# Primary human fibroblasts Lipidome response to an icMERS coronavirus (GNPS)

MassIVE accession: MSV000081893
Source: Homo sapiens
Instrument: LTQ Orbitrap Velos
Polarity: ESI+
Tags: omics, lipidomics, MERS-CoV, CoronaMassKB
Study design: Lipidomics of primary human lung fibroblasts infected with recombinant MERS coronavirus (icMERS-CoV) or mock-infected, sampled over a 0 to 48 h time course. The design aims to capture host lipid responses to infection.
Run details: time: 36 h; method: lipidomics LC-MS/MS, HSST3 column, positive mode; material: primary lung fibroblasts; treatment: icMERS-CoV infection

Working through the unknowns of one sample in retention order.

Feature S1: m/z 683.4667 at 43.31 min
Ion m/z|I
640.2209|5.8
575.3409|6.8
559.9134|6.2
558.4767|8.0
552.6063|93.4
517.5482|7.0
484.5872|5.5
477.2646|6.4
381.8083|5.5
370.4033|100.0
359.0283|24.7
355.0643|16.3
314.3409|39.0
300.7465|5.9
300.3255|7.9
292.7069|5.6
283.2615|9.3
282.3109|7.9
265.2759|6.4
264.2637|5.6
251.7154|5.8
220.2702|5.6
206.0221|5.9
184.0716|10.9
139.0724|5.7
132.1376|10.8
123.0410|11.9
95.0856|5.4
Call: Small ions: 132.1376 C7H18NO+, 95.0856 C7H11+.

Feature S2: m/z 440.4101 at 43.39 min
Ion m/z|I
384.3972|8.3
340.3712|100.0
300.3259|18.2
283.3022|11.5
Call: Ion C27H54NO3+, likely [M+H]+ of C27H53NO3; structure open. This scan alone may not settle the call.
Ranked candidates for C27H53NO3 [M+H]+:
  CCCCCCCCCCCCCCCC(=O)OCCN1C(C)(C)CC(O)CC1(C)C (in silico) (18%)
  something else (82%)
Annotated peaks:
  300.3259 C19H42NO+ (loss of C8H12O2)

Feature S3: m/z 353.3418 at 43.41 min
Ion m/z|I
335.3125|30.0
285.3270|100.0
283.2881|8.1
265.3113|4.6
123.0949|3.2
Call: Composition C23H45O2+; not identified further. This scan alone may not settle the call. Much of the strong signal is not assigned to this ion.

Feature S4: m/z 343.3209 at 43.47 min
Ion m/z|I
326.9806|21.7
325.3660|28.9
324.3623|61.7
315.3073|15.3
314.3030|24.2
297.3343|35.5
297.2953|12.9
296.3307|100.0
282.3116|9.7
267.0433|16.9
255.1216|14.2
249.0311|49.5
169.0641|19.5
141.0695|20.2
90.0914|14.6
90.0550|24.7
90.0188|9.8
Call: Composition C21H43O3+; not identified further. This scan alone may not settle the call.

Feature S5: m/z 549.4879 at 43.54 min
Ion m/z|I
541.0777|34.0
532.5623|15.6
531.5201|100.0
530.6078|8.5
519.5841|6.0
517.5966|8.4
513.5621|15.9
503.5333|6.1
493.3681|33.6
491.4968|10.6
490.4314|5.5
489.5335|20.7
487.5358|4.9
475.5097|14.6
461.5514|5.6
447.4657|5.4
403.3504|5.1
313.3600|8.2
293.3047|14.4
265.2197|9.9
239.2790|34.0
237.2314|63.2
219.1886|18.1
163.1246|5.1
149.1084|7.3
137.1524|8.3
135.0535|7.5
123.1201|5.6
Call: Composition C35H65O4+; not identified further. This scan alone may not settle the call.

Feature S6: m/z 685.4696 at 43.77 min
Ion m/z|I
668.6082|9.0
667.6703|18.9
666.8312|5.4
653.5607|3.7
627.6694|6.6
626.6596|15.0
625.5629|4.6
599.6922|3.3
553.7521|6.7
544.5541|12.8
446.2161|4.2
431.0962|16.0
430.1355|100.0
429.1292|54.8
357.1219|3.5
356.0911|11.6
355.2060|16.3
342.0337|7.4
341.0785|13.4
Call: Reads as siloxane background ion. This scan alone may not settle the call.

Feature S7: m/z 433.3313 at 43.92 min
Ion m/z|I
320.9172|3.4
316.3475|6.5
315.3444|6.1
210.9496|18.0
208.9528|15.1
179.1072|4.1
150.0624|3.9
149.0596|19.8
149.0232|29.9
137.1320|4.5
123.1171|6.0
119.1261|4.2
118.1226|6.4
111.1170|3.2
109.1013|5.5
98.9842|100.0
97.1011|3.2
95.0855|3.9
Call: Ion formula probably C27H45O4+. This scan alone may not settle the call. Much of the strong signal is not assigned to this ion.

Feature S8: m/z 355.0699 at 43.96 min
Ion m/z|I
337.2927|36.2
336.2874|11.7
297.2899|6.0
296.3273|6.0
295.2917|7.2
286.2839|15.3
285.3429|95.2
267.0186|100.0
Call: Reads as siloxane background ion. This scan alone may not settle the call.

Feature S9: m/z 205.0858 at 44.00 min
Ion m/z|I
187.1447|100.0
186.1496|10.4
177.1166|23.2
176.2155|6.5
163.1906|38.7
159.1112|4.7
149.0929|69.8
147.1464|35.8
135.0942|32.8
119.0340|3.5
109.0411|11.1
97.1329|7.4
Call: Composition C12H13O3+; not identified further. This scan alone may not settle the call. Much of the strong signal is not assigned to this ion.

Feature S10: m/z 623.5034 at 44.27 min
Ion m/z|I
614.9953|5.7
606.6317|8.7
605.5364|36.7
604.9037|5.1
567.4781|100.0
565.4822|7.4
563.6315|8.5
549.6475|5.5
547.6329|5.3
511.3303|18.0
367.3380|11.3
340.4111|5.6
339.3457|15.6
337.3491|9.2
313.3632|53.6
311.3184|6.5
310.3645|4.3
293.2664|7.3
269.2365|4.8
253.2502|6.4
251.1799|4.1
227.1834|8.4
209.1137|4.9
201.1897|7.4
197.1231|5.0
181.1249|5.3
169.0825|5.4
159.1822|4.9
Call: Composition C41H67O4+; not identified further. This scan alone may not settle the call.

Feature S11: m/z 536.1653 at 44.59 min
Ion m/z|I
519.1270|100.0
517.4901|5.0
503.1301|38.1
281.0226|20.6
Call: Reads as siloxane background ion. This scan alone may not settle the call.

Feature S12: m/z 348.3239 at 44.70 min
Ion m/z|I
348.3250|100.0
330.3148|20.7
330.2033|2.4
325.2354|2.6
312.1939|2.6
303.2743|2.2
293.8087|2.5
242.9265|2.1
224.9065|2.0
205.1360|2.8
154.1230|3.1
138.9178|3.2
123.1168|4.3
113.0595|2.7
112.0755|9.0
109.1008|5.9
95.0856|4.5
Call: Formula candidates: C23H42NO+, score 0.87. Top candidate: [M+H]+ of C23H41NO. If C23H42NO+: assigned ions: 330.3148 C23H40N+, 154.1230 C9H16NO+, 123.1168 C9H15+, 112.0755 C6H10NO+, 109.1008 C8H13+, 95.0856 C7H11+. Losses from the precursor: H2O to 330.3148.

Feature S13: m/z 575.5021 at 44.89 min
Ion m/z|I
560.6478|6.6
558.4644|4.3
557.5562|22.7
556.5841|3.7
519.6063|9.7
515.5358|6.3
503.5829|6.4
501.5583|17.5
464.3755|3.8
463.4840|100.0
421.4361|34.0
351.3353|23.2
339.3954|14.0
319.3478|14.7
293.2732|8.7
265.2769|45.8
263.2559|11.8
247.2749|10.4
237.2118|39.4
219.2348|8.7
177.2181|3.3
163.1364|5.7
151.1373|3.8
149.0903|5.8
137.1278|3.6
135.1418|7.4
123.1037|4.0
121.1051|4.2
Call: Ion formula probably C37H67O4+.

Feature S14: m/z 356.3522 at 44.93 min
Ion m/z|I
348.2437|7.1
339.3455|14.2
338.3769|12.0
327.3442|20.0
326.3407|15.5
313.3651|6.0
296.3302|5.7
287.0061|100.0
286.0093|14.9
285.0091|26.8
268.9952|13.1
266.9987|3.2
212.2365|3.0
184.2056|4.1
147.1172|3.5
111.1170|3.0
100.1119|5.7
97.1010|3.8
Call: Ion formula probably C22H46NO2+. Much of the strong signal is not assigned to this ion.

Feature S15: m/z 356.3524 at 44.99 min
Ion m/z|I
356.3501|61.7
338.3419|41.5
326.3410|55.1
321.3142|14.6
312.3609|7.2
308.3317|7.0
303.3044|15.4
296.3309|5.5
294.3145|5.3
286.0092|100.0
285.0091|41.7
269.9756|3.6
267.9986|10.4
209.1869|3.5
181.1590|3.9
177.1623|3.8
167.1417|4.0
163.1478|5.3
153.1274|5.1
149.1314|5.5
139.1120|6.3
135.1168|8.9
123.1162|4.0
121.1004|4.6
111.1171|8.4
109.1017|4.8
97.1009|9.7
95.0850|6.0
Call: Ion C22H46NO2+, likely [M+H]+ of C22H45NO2; structure open.

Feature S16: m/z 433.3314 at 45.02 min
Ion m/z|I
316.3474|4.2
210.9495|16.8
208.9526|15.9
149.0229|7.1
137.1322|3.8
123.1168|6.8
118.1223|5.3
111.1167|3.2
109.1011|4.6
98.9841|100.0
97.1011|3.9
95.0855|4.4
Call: Small ions: 123.1168 C9H15+, 118.1223 C6H16NO+.

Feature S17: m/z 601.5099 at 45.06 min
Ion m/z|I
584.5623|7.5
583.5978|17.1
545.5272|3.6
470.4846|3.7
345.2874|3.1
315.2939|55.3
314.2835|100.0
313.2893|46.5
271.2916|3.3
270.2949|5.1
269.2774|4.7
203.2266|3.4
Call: Formula candidates: C41H65N2O+, score 0.09.

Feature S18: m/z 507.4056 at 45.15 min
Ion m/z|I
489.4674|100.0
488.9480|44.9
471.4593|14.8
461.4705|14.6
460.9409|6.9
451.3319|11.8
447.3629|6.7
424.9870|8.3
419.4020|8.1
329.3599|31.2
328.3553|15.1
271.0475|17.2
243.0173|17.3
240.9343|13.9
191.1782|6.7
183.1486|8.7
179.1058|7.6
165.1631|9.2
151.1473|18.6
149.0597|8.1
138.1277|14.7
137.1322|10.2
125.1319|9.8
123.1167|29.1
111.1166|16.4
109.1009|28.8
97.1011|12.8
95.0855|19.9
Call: Small ions: 165.1631 C12H21+, 151.1473 C11H19+, 138.1277 C9H16N+, 137.1322 C10H17+, 125.1319 C9H17+, 123.1167 C9H15+, 111.1166 C8H15+, 109.1009 C8H13+, 97.1011 C7H13+, 95.0855 C7H11+.

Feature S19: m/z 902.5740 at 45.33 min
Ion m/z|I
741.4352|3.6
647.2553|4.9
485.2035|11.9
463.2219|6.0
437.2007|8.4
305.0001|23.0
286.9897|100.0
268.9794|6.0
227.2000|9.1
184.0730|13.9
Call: A weak lead: PI 38:5, C47H81O13P, [M+NH4]+. This scan alone may not settle the call.
Annotated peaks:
  184.0730 C5H15NO4P+
  227.2000 C14H27O2+
  463.2219 C25H36O6P+
